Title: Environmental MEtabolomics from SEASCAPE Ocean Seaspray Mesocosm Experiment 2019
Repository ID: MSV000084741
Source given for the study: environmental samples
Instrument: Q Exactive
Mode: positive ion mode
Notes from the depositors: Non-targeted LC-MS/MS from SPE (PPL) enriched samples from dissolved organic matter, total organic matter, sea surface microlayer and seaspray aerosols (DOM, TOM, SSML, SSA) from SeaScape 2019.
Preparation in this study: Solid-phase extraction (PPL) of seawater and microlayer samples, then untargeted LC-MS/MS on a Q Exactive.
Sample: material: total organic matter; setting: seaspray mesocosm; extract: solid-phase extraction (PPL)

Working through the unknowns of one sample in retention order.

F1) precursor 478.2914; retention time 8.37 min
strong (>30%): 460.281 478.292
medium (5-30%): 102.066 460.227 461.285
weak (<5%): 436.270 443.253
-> Likely formula C25H39N3O6 ([M+H]+, ion C25H40N3O6+).
Peak formulas, by exact mass: 102.066 C3H8N3O+; 436.270 C24H38NO6+ (CH2N2 lost); 443.253 C25H35N2O5+ (H2O + NH3 lost); 460.281 C25H38N3O5+ (H2O lost); 478.292 C25H40N3O6+ (precursor)

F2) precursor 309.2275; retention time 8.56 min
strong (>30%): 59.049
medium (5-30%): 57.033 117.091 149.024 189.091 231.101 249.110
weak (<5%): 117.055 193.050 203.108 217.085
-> Likely formula C15H32O6 ([M+H]+, ion C15H33O6+). Class: Organooxygen compounds.
Structure candidates for C15H32O6 [M+H]+, most likely first: PPG (5), CC(O)COC(C)COC(C)COC(C)COC(C)CO (24%); something else (76%)
Peak formulas, by exact mass: 57.033 C3H5O+; 59.049 C3H7O+; 117.055 C5H9O3+; 117.091 C6H13O2+

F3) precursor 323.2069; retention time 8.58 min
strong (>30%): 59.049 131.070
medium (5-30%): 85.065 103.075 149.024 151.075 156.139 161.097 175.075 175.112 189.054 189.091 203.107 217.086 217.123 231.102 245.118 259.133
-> Ion formula probably C15H31O7+.
Peak formulas, by exact mass: 59.049 C3H7O+; 85.065 C5H9O+; 103.075 C5H11O2+; 131.070 C6H11O3+; 151.075 C9H11O2+; 161.097 C11H13O+; 175.075 C11H11O2+; 175.112 C12H15O+
